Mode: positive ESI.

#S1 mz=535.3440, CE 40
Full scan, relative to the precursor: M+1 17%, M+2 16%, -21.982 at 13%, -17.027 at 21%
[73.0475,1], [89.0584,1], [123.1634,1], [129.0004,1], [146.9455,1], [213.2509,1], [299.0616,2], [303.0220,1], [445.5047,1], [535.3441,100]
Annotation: Reads as siloxane background ion. A better scan would help confirm this. (p = 0.93). Retention time: 376 s.

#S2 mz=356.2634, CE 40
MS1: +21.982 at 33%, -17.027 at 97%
[55.0548,21] <C4H7+>, [57.0702,7] <C4H9+>, [59.0497,26] <C3H7O+>, [69.0702,20] <C5H9+>, [70.0656,30], [83.0857,9] <C6H11+>, [87.0443,8] <C4H7O2+>, [88.0760,40], [89.0601,100] <C4H9O2+>, [102.0913,11]
[106.0864,20], [147.1013,50] <C7H15O3+>, [165.0874,9], [166.0906,5], [177.0883,6], [181.1191,9], [205.1433,17], [239.1618,7], [263.1841,5], [338.3408,27]
[339.2355,33], [339.3309,5]
Annotation: Ion formula probably C16H38NO7+. Class: Organooxygen compounds. (p = 0.87). Retention time: 376 s.

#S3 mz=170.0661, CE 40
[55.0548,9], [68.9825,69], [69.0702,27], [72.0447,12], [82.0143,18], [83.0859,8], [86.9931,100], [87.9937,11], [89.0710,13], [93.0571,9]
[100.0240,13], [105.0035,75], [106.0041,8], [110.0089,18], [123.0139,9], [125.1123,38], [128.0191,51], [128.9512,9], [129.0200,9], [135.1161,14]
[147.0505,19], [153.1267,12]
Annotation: Reads as magnesium adduct ion (MgC6H12NO3+). (p = 0.84). Retention time: 376 s.

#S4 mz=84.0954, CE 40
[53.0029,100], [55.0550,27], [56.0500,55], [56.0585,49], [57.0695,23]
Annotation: Not annotated. The spectrum may be mixed. Retention time: 376 s.

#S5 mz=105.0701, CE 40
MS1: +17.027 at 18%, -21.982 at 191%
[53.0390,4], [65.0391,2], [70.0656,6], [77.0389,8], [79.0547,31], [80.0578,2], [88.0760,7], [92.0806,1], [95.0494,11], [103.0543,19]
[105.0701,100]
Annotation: Precursor loses C2H4 to 77.0389. By mass alone: 103.0543 C8H7+, 79.0547 C6H7+, 77.0389 C6H5+, 65.0391 C5H5+, 53.0390 C4H5+. Retention time: 376 s.

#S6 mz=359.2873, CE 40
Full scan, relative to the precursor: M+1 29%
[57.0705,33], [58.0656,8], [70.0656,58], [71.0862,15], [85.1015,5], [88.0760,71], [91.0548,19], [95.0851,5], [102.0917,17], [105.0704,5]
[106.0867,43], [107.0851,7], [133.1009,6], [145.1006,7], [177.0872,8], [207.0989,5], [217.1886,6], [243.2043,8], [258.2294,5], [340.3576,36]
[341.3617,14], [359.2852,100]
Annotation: By mass alone: 133.1009 C10H13+, 107.0851 C8H11+, 106.0867 C4H12NO2+, 105.0704 C8H9+, 102.0917 C5H12NO+, 95.0851 C7H11+, 91.0548 C7H7+, 88.0760 C4H10NO+, 85.1015 C6H13+, 70.0656 C4H8N+, 58.0656 C3H8N+. Retention time: 376 s.

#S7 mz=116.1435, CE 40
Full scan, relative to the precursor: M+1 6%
[70.0656,6], [74.0968,100] <C4H12N+>, [75.1004,4], [116.1434,80] <C7H18N+ precursor>
Annotation: Ion C7H18N+, likely [M+H]+ of C7H17N; structure open. Class: Organonitrogen compounds. (p = 0.89). Retention time: 376 s.
Possible structures for C7H17N [M+H]+ (probability): 17% Butylisopropylamine, CCCCNC(C)C | 3% methanidyl(dipropyl)azanium, [CH2-][NH+](CCC)CCC | 80% not listed

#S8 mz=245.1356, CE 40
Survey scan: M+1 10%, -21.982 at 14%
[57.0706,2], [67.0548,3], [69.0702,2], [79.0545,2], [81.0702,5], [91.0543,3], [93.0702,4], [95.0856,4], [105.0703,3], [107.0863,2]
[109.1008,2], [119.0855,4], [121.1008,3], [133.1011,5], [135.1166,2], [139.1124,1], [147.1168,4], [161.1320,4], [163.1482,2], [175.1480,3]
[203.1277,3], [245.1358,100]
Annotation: By mass alone: 161.1320 C12H17+, 147.1168 C11H15+, 135.1166 C10H15+, 133.1011 C10H13+, 121.1008 C9H13+, 119.0855 C9H11+, 109.1008 C8H13+, 105.0703 C8H9+, 95.0856 C7H11+, 93.0702 C7H9+, 91.0543 C7H7+, 81.0702 C6H9+, 79.0545 C6H7+, 69.0702 C5H9+, 67.0548 C5H7+. Retention time: 376 s.

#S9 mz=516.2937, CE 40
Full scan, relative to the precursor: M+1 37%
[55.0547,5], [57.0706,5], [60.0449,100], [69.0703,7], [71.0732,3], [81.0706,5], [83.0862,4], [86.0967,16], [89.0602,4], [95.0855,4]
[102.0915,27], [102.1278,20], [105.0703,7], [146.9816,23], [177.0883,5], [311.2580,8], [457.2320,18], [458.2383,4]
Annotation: By mass alone: 105.0703 C8H9+, 102.1278 C6H16N+, 102.0915 C5H12NO+, 86.0967 C5H12N+, 69.0703 C5H9+, 60.0449 C2H6NO+, 55.0547 C4H7+. Retention time: 376 s.

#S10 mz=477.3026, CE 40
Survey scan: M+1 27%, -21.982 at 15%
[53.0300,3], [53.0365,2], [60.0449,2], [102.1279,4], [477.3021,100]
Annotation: The ion is C22H46NaO9+. Another ion of the same compound would help confirm this. Retention time: 377 s.

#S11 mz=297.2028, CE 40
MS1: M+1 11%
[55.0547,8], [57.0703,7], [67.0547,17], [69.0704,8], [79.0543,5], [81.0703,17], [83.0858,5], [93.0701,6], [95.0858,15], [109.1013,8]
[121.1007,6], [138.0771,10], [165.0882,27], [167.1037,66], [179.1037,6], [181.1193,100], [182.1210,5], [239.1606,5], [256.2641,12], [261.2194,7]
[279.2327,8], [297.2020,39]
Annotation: By mass alone: 138.0771 C5H8N5+, 95.0858 C7H11+, 93.0701 C7H9+, 83.0858 C6H11+, 81.0703 C6H9+, 79.0543 C6H7+, 69.0704 C5H9+, 67.0547 C5H7+, 57.0703 C4H9+, 55.0547 C4H7+. Ranked ion formulas (unconfirmed): C13H25N6O2+ (85% of fragment height). Retention time: 377 s.

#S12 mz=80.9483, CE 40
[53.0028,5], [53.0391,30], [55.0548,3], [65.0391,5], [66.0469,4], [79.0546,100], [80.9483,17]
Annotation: No confident match or formula. The spectrum may be mixed. Retention time: 377 s.

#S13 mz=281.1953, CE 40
[55.0547,67] <C4H7+>, [57.0704,53] <C4H9+>, [67.0547,31] <C5H7+>, [69.0703,100] <C5H9+>, [71.0859,28] <C5H11+>, [81.0702,52] <C6H9+>, [83.0858,74] <C6H11+>, [93.0701,24] <C7H9+>, [95.0857,52] <C7H11+>, [97.0650,20] <C6H9O+>
[97.1013,55] <C7H13+>, [100.0758,21], [107.0856,23] <C8H11+>, [109.1013,27] <C8H13+>, [111.1167,21] <C8H15+>, [114.0913,20], [121.1010,23] <C9H13+>, [135.1164,25] <C10H15+>, [149.1320,21] <C11H17+>, [247.2412,47]
[263.2365,18], [265.2516,53]
Annotation: Ion formula probably C13H29O6+. (p = 0.65) The spectrum may be mixed. Retention time: 377 s.

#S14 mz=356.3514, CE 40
[55.0547,6] <C4H7+>, [57.0701,3] <C4H9+>, [59.0496,9] <C3H7O+>, [69.0703,5] <C5H9+>, [70.0655,5] <C4H8N+>, [73.0469,2], [83.0854,2] <C6H11+>, [87.0441,3] <C4H7O2+>, [88.0757,9] <C4H10NO+>, [89.0599,40]
[100.0755,2] <C5H10NO+>, [106.0858,5] <C4H12NO2+>, [147.1010,20], [165.0883,3], [181.1180,3], [205.1422,8], [239.1616,3], [263.1819,2], [338.3405,18], [339.2362,11]
[339.3384,3], [356.3513,100] <C22H46NO2+ precursor>
Annotation: Ion formula probably C22H46NO2+. (p = 0.71) The spectrum may be mixed. Retention time: 377 s.

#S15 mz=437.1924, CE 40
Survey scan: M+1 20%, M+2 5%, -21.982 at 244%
[266.2845,1], [303.1197,2] <C15H20NaO5+>, [437.1921,100] <C24H30NaO6+ precursor>
Annotation: Ion formula probably C24H30NaO6+. A better scan would help confirm this. (p = 0.86). Retention time: 377 s.

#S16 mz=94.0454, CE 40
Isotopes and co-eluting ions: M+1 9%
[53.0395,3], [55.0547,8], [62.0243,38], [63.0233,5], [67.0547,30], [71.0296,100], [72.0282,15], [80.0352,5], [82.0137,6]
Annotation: Unknown. Retention time: 377 s.

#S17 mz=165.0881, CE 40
[55.0297,3] <C2H3N2+>, [56.0500,4] <C3H6N+>, [57.0454,5] <C2H5N2+>, [67.0546,4], [68.0249,8], [69.0452,10] <C3H5N2+>, [72.0560,5], [80.9482,3], [81.0702,7], [82.0407,9] <C3H4N3+>
[84.0559,3] <C3H6N3+>, [94.0400,5] <C4H4N3+>, [95.0855,4], [98.0716,12] <C4H8N3+>, [103.0540,3], [111.0664,6] <C4H7N4+>, [119.0860,3], [120.0807,38], [123.0653,5], [136.0614,9] <C5H6N5+>
[138.0770,10] <C5H8N5+>, [165.0885,100] <C6H9N6+ precursor>
Annotation: Ion formula probably C6H9N6+. This spectrum alone may not be enough to confirm it. (p = 0.83). Retention time: 377 s.

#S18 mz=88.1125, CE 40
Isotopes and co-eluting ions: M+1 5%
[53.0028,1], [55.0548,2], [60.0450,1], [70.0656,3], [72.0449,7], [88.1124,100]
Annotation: Unassigned. Retention time: 378 s.

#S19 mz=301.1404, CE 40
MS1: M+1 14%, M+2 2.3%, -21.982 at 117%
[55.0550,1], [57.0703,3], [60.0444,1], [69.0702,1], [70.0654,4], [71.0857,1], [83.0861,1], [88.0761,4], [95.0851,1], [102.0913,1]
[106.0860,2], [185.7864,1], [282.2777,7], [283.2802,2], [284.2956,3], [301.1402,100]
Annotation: By mass alone: 106.0860 C4H12NO2+, 102.0913 C5H12NO+, 95.0851 C7H11+, 88.0761 C4H10NO+, 83.0861 C6H11+, 71.0857 C5H11+, 70.0654 C4H8N+, 69.0702 C5H9+, 60.0444 C2H6NO+, 57.0703 C4H9+. Retention time: 378 s.

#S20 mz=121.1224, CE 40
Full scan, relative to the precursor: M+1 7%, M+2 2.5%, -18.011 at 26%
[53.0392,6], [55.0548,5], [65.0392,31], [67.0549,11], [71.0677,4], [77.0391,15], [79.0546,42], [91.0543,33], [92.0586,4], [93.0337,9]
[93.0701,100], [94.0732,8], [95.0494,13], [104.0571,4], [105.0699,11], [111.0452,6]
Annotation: Unassigned. Retention time: 378 s.

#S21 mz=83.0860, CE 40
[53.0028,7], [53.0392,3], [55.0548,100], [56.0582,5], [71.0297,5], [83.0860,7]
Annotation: Precursor loses C2H4 to 55.0548. By mass alone: 55.0548 C4H7+. The spectrum may be mixed. Retention time: 378 s.

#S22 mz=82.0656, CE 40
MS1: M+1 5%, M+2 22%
[53.0029,4], [53.0391,4], [55.0548,100] <C4H7+>, [71.0295,7], [80.0581,4]
Annotation: Ion formula probably C5H8N+. (p = 0.64). Retention time: 378 s.

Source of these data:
Source: Homo sapiens
Acquired on: Thermo Q Exactive HF-X Orbitrap
Material: gastric cancer cells
Strain: SNU-668 Erastin-resistant
Method: positive ion mode
Genotype: non-targeting control shRNA
Sample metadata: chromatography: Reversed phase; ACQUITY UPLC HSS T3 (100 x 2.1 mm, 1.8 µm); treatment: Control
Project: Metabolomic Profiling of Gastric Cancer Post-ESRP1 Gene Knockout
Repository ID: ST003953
